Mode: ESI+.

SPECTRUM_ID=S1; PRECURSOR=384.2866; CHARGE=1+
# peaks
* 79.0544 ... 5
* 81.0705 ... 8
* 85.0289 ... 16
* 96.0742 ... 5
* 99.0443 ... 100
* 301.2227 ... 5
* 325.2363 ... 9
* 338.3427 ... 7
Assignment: [M+K]+ of C20H43NO3; a weak lead is 2-[2-(2-hydroxyethoxy)ethyl-tetradecylamino]ethanol, CCCCCCCCCCCCCCN(CCO)CCOCCO or something close to it. Another ion of the same compound would help confirm this. (p = 0.60). Observed at 87 s. Collision energy 25.
Peak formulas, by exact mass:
- m/z 99.0443 C5H7O2+
- m/z 85.0289 C4H5O2+
- m/z 81.0705 C6H9+
- m/z 79.0544 C6H7+

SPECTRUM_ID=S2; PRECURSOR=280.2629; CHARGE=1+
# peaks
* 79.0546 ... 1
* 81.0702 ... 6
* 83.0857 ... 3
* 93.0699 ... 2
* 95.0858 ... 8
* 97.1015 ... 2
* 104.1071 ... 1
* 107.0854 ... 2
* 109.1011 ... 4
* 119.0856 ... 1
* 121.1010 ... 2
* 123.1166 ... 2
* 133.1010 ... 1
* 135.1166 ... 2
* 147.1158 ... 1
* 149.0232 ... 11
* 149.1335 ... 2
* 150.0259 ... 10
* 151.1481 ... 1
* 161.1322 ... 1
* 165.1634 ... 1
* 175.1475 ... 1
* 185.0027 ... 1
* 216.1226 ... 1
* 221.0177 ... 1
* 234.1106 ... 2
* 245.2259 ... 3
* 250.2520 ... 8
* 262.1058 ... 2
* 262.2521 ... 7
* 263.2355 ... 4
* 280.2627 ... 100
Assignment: Ion formula probably C18H34NO+. Observed at 88 s. Collision energy 25.

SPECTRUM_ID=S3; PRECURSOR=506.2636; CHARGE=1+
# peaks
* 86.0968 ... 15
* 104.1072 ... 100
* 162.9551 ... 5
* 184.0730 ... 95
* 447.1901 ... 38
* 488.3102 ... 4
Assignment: Tentatively the lipid LPC 14:0 (C22H46NO7P, [M+K]+). (p = 0.61). Observed at 89 s. Collision energy 25.
Peak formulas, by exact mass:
- m/z 447.1901 C19H37KO7P+ (loss of C3H9N)
- m/z 162.9551 C2H5KO4P+
- m/z 104.1072 C5H14NO+
- m/z 86.0968 C5H12N+

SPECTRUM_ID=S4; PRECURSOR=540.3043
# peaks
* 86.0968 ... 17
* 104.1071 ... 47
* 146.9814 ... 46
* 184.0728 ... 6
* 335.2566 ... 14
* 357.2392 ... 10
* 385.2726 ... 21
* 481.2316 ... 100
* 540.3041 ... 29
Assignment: Tentatively the lipid LPC 18:3 (C26H48NO7P, [M+Na]+). (p = 0.62). Observed at 90 s. Collision energy 25.
Peak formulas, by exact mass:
- m/z 540.3041 C26H48NNaO7P+ precursor
- m/z 481.2316 C23H39NaO7P+ (loss of C3H9N)
- m/z 335.2566 C19H36NaO3+
- m/z 146.9814 C2H5NaO4P+
- m/z 104.1071 C5H14NO+
- m/z 86.0968 C5H12N+

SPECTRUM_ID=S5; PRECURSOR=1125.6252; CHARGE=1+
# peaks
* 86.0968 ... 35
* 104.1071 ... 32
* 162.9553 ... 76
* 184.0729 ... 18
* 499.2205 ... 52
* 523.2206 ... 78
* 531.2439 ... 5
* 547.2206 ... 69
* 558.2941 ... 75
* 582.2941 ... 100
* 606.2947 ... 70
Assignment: Fragments with one fitting formula: 104.1071 C5H14NO+, 86.0968 C5H12N+. Observed at 93 s. Collision energy 25.

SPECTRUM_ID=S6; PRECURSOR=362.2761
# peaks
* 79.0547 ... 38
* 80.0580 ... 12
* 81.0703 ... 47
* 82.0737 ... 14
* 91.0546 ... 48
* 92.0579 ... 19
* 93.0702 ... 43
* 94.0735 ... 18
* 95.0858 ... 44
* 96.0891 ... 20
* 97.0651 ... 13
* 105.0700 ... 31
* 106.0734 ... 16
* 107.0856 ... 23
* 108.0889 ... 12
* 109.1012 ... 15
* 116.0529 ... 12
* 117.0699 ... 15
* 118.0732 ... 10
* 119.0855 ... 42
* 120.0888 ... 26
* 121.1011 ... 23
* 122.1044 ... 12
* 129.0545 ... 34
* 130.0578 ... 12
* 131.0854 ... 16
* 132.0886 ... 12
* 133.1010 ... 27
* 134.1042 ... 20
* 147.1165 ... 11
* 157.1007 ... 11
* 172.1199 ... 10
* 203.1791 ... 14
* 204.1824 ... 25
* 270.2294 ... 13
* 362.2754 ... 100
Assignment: Tentatively the lipid MG 20:4 (C23H38O4, [M+H-H2O]+). The selected precursor is its M+1 isotope peak. (p = 0.66). Observed at 99 s. Collision energy 25.

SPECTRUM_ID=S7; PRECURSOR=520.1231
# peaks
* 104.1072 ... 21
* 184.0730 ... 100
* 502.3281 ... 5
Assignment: Formula candidates: C27H22NO10+, score 0.54. Fragments with one fitting formula: 104.1072 C5H14NO+. The spectrum may be mixed. Observed at 105 s. Collision energy 25.

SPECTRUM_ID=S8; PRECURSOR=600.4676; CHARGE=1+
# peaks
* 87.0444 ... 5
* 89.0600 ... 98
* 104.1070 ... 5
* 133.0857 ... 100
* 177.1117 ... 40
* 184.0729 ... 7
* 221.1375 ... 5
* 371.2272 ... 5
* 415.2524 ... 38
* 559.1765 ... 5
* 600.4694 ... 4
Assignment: Likely Polidocanol, CCCCCCCCCCCCOCCOCCOCCOCCOCCOCCOCCOCCOCCO or a close isomer (C30H62O10, [M+NH4]+). (p = 0.71). Observed at 112 s. Collision energy 25.
Peak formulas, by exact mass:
- m/z 600.4694 C30H66NO10+ precursor
- m/z 371.2272 C16H35O9+
- m/z 177.1117 C8H17O4+
- m/z 133.0857 C6H13O3+
- m/z 89.0600 C4H9O2+
- m/z 87.0444 C4H7O2+
Ranked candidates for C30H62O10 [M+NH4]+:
- Polidocanol, CCCCCCCCCCCCOCCOCCOCCOCCOCCOCCOCCOCCOCCO (71%)
- something else (29%)

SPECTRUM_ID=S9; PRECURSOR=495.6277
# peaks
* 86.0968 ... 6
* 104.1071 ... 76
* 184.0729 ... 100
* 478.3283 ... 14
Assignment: Fragments with one fitting formula: 104.1071 C5H14NO+, 86.0968 C5H12N+. The spectrum may be mixed. Observed at 121 s. Collision energy 25.

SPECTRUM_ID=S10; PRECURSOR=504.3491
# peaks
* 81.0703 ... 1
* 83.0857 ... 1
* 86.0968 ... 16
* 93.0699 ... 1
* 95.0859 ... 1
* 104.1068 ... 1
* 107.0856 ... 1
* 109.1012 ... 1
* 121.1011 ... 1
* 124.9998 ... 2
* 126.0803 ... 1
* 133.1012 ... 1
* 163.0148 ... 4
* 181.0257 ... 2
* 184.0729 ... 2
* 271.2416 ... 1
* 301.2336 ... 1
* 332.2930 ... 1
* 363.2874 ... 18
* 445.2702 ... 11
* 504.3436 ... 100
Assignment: Fragments with one fitting formula: 133.1012 C10H13+, 95.0859 C7H11+, 86.0968 C5H12N+, 81.0703 C6H9+. Observed at 123 s. Collision energy 25.

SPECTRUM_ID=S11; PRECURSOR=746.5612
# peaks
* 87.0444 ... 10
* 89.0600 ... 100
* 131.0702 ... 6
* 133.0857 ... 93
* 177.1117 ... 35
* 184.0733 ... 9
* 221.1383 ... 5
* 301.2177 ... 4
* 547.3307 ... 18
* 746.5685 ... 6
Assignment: Ion formula probably C37H80NO13+. Class: Organooxygen compounds. (p = 0.66). Observed at 123 s. Collision energy 25.
Peak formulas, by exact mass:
- m/z 746.5685 C37H80NO13+ precursor
- m/z 301.2177 C20H29O2+
- m/z 221.1383 C10H21O5+
- m/z 177.1117 C8H17O4+
- m/z 133.0857 C6H13O3+
- m/z 131.0702 C6H11O3+
- m/z 89.0600 C4H9O2+
- m/z 87.0444 C4H7O2+
Ranked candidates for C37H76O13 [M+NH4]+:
- CCCCCCCCCCCCCOCCOCCOCCOCCOCCOCCOCCOCCOCCOCCOCCOCCO (16%)
- CCCCCCCCCCCC(C)OCCOCCOCCOCCOCCOCCOCCOCCOCCOCCOCCOCCO (in silico) (6%)
- something else (78%)

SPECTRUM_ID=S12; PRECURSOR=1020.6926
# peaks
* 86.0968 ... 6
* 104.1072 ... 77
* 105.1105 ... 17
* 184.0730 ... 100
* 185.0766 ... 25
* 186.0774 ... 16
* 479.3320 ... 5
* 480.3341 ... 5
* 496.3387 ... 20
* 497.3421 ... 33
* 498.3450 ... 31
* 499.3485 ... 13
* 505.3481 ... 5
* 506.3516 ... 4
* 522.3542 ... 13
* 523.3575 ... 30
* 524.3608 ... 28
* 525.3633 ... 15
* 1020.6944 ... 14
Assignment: Fragments with one fitting formula: 104.1072 C5H14NO+, 86.0968 C5H12N+. Observed at 124 s. Collision energy 25.

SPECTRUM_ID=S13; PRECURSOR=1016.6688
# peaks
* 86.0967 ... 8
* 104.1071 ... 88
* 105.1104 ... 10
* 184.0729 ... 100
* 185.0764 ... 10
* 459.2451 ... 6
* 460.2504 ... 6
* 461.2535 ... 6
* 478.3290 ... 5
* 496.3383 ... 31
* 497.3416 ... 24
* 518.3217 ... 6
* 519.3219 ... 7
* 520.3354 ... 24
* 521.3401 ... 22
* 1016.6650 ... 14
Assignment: Fragments with one fitting formula: 104.1071 C5H14NO+, 86.0967 C5H12N+. Observed at 126 s. Collision energy 25.

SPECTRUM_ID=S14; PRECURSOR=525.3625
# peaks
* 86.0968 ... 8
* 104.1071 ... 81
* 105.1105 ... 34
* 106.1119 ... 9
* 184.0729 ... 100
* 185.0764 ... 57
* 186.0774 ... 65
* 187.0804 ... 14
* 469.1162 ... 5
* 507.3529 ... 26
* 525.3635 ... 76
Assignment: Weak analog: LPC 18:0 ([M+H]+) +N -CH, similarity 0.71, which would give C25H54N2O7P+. Precursor loses H2O to 507.3529. Fragments with one fitting formula: 104.1071 C5H14NO+, 86.0968 C5H12N+. Observed at 127 s. Collision energy 25.

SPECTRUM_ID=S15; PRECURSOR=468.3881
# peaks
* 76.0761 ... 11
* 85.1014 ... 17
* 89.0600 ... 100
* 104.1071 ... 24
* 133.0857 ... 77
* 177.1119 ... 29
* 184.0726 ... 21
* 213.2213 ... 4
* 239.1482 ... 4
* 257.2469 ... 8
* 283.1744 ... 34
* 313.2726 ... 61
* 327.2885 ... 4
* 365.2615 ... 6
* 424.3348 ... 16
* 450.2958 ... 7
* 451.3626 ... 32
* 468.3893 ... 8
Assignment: Ion formula probably C24H54NO7+. (p = 0.76). Observed at 127 s. Collision energy 25.
Peak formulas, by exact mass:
- m/z 468.3893 C24H54NO7+ precursor
- m/z 451.3626 C24H51O7+ (loss of NH3)
- m/z 283.1744 C12H27O7+ (loss of C12H27N)
- m/z 257.2469 C16H33O2+
- m/z 213.2213 C14H29O+
- m/z 85.1014 C6H13+

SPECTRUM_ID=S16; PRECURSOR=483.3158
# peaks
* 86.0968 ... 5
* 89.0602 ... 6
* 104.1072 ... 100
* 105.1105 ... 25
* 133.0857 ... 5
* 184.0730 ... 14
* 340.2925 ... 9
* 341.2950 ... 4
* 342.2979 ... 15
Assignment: Precursor loses C2H8NO4P to 342.2979. Fragments with one fitting formula: 104.1072 C5H14NO+, 89.0602 C4H9O2+. Observed at 134 s. Collision energy 25.

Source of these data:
Instrument: Thermo Q Exactive Plus Orbitrap
Run type: pooled QC
Method: positive mode, reversed phase C18
Run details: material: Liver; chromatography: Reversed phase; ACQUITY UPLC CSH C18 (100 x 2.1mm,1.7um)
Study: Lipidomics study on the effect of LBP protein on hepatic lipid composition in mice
